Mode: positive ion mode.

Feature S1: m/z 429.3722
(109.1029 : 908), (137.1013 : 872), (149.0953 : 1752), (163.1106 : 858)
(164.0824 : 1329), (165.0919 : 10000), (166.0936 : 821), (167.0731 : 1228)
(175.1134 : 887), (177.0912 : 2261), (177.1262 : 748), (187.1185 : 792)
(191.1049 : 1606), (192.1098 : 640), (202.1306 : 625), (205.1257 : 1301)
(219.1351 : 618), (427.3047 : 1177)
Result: Composition C29H49O2+; not identified further. This scan alone may not settle the call. tR 10.6 min.

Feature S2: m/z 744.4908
(109.1020 : 1180) [C8H13+], (120.9647 : 824), (121.1036 : 983), (146.1046 : 917)
(164.0072 : 2275), (184.0741 : 10000), (279.2750 : 1311), (600.5031 : 1030)
(603.4629 : 2097), (603.5334 : 2416), (604.4740 : 843), (604.5330 : 1470)
(701.4493 : 3203) [C38H65NNaO7P+•], (702.4523 : 1077), (741.3688 : 1086), (742.5616 : 1189)
(742.6390 : 936), (744.4852 : 3708)
Result: Tentative composition C41H72NNaO7P+. Confidence 0.56. tR 10.6 min.

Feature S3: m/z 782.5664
(86.0977 : 542) [C5H12N+], (146.9818 : 787), (164.0106 : 343), (184.0735 : 10000)
(185.0764 : 540), (597.4804 : 752), (599.4980 : 231), (623.5060 : 384)
(645.4802 : 616), (646.4823 : 258), (721.4725 : 772), (722.4739 : 424)
(743.4568 : 239), (780.5447 : 1127), (782.5657 : 1000)
Result: Tentative composition C44H81NO8P+. Confidence 0.70. tR 10.9 min.

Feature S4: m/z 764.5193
(93.0698 : 518) [C7H9+], (123.1160 : 518), (164.0064 : 820), (184.0738 : 10000)
(185.0763 : 759), (186.0777 : 477), (193.0852 : 645), (197.0754 : 511)
(235.1325 : 565), (349.2070 : 571), (381.1874 : 471), (623.4995 : 7466)
(624.5023 : 3582), (625.5063 : 766), (639.4918 : 786), (760.5726 : 867)
(761.5688 : 907), (764.5142 : 975)
Result: Composition C43H75NO8P+; not identified further. This scan alone may not settle the call. Confidence 0.96. tR 10.9 min.

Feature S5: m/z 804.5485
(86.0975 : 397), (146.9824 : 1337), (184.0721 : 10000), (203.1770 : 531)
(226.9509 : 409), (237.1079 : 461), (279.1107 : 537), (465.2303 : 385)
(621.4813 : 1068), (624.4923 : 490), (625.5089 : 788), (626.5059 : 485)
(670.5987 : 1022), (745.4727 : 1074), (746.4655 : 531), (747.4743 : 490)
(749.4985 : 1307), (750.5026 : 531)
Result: Ion C46H79NO8P+, likely [M+H]+ of C46H78NO8P; structure open. tR 11.6 min.

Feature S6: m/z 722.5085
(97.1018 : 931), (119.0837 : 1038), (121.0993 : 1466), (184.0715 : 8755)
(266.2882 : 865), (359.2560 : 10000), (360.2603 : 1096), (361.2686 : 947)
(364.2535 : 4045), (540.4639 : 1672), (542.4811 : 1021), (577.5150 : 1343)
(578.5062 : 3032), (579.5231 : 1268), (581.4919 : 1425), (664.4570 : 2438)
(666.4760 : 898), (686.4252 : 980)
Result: Tentative composition C41H73NO7P+. This ion alone may not settle the call. tR 12.1 min.

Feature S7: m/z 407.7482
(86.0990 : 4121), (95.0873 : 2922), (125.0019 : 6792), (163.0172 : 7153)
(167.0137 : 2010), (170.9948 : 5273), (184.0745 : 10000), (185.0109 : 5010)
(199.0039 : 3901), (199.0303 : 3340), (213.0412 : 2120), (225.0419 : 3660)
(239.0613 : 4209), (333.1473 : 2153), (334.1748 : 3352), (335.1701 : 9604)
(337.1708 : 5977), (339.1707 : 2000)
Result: By mass alone: 95.0873 C7H11+. tR 12.2 min.

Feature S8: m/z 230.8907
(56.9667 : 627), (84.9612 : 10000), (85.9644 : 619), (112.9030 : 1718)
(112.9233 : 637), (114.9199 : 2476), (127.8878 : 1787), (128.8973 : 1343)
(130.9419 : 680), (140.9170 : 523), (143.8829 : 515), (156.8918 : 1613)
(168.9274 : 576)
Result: Reads as inorganic or metal-containing ion. Confidence 0.80. tR 12.3 min.

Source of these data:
Sample origin: Homo sapiens
Acquired on: maXis
Preparation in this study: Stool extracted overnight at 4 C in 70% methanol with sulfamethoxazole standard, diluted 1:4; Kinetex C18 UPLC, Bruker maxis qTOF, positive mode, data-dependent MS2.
Material: blood serum
Clinical group: inflammatory bowel disease
Study: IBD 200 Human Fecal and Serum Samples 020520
